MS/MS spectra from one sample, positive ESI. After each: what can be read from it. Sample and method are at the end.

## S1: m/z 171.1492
55.0184 6 (C3H3O+) / 55.0550 11 (C4H7+) / 72.0450 95 (C3H6NO+ (loss of C6H13N)) / 83.0861 24 (C6H11+ (loss of C3H8N2O)) / 89.0714 100 (C3H9N2O+ (loss of C6H10)) / 115.0393 12 / 125.0237 8 / 171.1492 96 (C9H19N2O+ precursor)
Interpretation: Likely formula C9H18N2O ([M+H]+, ion C9H19N2O+). Confidence 0.89. It comes off at 99 s.
Chance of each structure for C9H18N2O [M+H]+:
0.28 3-Cyclohexyl-1,1-dimethylurea, CN(C)C(=O)NC1CCCCC1
0.72 other

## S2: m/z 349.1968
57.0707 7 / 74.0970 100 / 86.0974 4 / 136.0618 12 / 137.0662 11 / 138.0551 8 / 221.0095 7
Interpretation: By mass alone: 138.0551 C7H8NO2+, 136.0618 C5H6N5+, 74.0970 C4H12N+. Ranked ion formulas (unconfirmed): C15H29N2O7+ (score 0.15, explains 47%). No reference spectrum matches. It comes off at 100 s.

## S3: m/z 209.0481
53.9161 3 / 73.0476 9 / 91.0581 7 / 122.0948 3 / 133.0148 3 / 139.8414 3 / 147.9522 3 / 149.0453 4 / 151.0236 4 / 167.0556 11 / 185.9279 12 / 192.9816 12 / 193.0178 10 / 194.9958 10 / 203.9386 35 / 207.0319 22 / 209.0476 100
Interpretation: Reads as inorganic or metal-containing ion. This scan alone may not settle the call. Confidence 0.78. It comes off at 104 s.

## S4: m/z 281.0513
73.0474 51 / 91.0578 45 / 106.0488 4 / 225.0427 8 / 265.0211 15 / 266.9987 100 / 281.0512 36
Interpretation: Reads as siloxane background ion. Confidence 0.95. It comes off at 105 s.

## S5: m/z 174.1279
57.0705 11 (C4H9+) / 89.9402 2 / 89.9639 9 / 89.9693 2 / 90.9476 2 / 106.0657 2 (C7H8N+ (loss of C5H8)) / 112.8397 2 / 117.9586 4 / 118.0653 9 (C8H8N+ (loss of C4H8)) / 132.0808 25 (C9H10N+ (loss of C3H6)) / 135.9691 5 / 144.0801 3 / 145.0883 5 (C10H11N+•) / 158.0962 4 (C11H12N+ (loss of CH4)) / 159.1042 7 (C11H13N+•) / 174.1277 100 (C12H16N+ precursor)
Interpretation: [M+H]+ of C12H15N; best candidate, uncertain: 2,2,4-Trimethyl-1,2-dihydroquinoline, CC1=CC(C)(C)Nc2ccccc21. Confidence 0.64. It comes off at 109 s.
Chance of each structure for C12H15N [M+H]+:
0.64 2,2,4-Trimethyl-1,2-dihydroquinoline, CC1=CC(C)(C)Nc2ccccc21
0.06 3-tert-butyl-1H-indole, CC(C)(C)c1c[nH]c2ccccc12
0.04 2-tert-butyl-3H-indole, CC(C)(C)C1=Nc2ccccc2C1
0.26 other

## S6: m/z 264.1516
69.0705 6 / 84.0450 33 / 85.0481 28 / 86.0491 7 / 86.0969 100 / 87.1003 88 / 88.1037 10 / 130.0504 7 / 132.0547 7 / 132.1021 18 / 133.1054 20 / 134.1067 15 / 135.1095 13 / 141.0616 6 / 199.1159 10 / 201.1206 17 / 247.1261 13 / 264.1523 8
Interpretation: Neutral losses: NH3 to 247.1261, C5H7NO3 to 135.1095. By mass alone: 86.0969 C5H12N+, 69.0705 C5H9+. Possible markers: 86.0969 (leucine or isoleucine immonium). No formula scored well. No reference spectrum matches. It comes off at 126 s.

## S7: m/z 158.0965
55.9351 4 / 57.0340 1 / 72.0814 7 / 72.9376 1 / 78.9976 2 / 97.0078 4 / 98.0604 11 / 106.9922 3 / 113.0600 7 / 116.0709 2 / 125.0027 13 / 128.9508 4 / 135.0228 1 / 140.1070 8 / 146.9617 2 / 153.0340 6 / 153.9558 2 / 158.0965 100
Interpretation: No formula scored well. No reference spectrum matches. It comes off at 127 s.

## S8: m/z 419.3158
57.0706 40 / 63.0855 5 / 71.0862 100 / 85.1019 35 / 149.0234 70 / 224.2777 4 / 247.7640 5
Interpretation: By mass alone: 149.0234 C8H5O3+, 85.1019 C6H13+, 71.0862 C5H11+. Possible markers: 149.0234 (phthalate). No formula scored well. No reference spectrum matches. It comes off at 129 s.

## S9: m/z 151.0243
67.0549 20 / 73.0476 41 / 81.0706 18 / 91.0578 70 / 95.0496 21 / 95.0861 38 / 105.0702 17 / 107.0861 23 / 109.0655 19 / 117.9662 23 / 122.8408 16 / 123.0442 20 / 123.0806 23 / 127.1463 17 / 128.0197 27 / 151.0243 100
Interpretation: No formula scored well. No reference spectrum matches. It comes off at 133 s.

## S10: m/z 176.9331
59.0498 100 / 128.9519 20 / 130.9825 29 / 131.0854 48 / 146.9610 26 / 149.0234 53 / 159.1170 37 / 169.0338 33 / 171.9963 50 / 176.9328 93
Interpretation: No formula scored well. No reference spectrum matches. It comes off at 138 s.

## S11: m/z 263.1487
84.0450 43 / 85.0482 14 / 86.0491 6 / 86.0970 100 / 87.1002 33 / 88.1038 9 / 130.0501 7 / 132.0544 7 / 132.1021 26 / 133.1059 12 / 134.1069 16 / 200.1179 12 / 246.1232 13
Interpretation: Neutral losses: NH3 to 246.1232, C5H7NO3 to 134.1069. By mass alone: 132.1021 C6H14NO2+, 86.0970 C5H12N+, 84.0450 C4H6NO+. Possible markers: 86.0970 (leucine or isoleucine immonium), 84.0450 (glutamate or glutamine fragment). No formula scored well. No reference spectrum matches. It comes off at 141 s.

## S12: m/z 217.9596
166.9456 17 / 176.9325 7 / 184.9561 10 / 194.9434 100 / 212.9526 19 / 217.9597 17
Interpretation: Reads as inorganic or metal-containing ion. Confidence 0.80. It comes off at 145 s.

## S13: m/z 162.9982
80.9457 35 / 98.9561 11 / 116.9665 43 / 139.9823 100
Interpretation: Reads as inorganic or metal-containing ion. Confidence 0.80. It comes off at 145 s.

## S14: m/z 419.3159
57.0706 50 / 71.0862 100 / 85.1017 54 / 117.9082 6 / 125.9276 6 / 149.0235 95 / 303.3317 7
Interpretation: Ranked ion formulas (unconfirmed): C26H43O4+ (score 0.73, explains 65%). Top candidate: [M+H]+ of C26H42O4. If C26H43O4+: main product ions: 149.0235 C8H5O3+, 85.1017 C6H13+, 71.0862 C5H11+, 57.0706 C4H9+. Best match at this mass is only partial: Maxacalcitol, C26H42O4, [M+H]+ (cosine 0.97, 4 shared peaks). It comes off at 157 s.

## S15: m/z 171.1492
55.0549 8 (C4H7+) / 72.0450 88 (C3H6NO+ (loss of C6H13N)) / 83.0861 27 (C6H11+ (loss of C3H8N2O)) / 89.0715 100 (C3H9N2O+ (loss of C6H10)) / 171.1494 88 (C9H19N2O+ precursor)
Interpretation: Likely formula C9H18N2O ([M+H]+, ion C9H19N2O+). Confidence 0.90. It comes off at 159 s.
Chance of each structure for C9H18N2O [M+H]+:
0.28 3-Cyclohexyl-1,1-dimethylurea, CN(C)C(=O)NC1CCCCC1
0.72 other

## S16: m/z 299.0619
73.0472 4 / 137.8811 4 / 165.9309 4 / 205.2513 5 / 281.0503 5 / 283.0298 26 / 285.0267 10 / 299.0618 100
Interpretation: Reads as metal adduct ion. Confidence 0.52. It comes off at 173 s.

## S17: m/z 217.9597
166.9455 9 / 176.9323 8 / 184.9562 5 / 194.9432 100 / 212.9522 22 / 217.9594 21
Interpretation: Reads as inorganic or metal-containing ion. Confidence 0.80. It comes off at 178 s.

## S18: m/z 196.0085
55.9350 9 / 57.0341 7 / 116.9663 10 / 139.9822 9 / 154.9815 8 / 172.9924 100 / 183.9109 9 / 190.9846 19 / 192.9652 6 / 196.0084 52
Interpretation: Reads as inorganic or metal-containing ion. Confidence 0.80. It comes off at 188 s.

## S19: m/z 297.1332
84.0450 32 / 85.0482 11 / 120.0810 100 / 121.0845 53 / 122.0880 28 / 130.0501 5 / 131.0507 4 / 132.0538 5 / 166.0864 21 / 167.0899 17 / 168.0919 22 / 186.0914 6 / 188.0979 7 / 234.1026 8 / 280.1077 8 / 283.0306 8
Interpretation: Neutral losses: C5H7NO3 to 168.0919. By mass alone: 130.0501 C5H8NO3+, 120.0810 C8H10N+, 84.0450 C4H6NO+. Possible markers: 120.0810 (phenylalanine immonium), 84.0450 (glutamate or glutamine fragment). No formula scored well. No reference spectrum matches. It comes off at 193 s.

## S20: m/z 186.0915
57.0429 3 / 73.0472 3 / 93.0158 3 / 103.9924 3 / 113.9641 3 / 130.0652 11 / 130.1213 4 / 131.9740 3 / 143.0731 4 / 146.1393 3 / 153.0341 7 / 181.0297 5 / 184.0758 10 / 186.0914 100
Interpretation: By mass alone: 130.0652 C9H8N+. Possible markers: 130.0652 (indole methylene). Ranked ion formulas (unconfirmed): C12H12NO+ (score 0.76, explains 30%). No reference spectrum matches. It comes off at 197 s.

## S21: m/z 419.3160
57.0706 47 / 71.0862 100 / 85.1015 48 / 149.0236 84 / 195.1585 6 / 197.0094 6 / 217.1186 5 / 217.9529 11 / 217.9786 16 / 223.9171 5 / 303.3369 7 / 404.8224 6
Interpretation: Ranked ion formulas (unconfirmed): C26H43O4+ (score 0.86, explains 60%). Top candidate: [M+H]+ of C26H42O4. If C26H43O4+: fragments: 149.0236 C8H5O3+, 85.1015 C6H13+, 71.0862 C5H11+, 57.0706 C4H9+. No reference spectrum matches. It comes off at 210 s.

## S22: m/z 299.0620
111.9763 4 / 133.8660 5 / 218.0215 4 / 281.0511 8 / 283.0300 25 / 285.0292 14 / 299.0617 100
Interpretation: Reads as metal adduct ion. Confidence 0.52. It comes off at 210 s.

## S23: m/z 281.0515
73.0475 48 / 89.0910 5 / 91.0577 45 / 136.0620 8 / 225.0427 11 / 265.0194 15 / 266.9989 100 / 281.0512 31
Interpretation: Reads as siloxane background ion. Confidence 0.95. It comes off at 211 s.

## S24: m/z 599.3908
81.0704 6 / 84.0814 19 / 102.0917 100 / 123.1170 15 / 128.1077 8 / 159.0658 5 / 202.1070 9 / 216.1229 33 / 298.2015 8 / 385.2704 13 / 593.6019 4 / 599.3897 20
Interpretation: By mass alone: 159.0658 C7H11O4+, 128.1077 C7H14NO+, 123.1170 C9H15+, 102.0917 C5H12NO+, 84.0814 C5H10N+, 81.0704 C6H9+. Possible markers: 84.0814 (lysine or pipecolate immonium). No formula scored well. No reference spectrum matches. It comes off at 225 s.

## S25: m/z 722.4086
72.0814 100 (C4H10N+) / 84.0812 22 (C5H10N+) / 86.0969 34 (C5H12N+) / 120.0810 37 (C8H10N+) / 129.1025 23 (C6H13N2O+) / 130.0866 14 (C6H12NO2+) / 147.1130 25 (C6H15N2O2+) / 183.1128 10 (C9H15N2O2+) / 187.1071 11 / 201.1236 15 (C9H17N2O3+) / 219.1490 10 (C13H19N2O+) / 229.1183 42 (C10H17N2O4+) / 230.1502 8 (C10H20N3O3+) / 248.1605 37 (C10H22N3O4+) / 328.1856 19 / 395.2276 15 / 494.2975 12 / 722.4079 22 (C34H56N7O10+ precursor)
Interpretation: [M+H]+ of C34H55N7O10; a weak lead is CC(C)CC(NC(=O)C(CC(=O)O)NC(=O)C(NC(=O)C(N)C(C)C)C(C)O)C(=O)NC(Cc1ccccc1)C(=O)NC(CCCCN)C(=O)O or something close to it. Confidence 0.52. It comes off at 238 s.

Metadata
Organism or sample type: Trichormus variabilis ATCC 29413
Mass spectrometer: Q Exactive HF
Run details: method: C18 reverse phase, positive ESI, Q Exactive HF
Project: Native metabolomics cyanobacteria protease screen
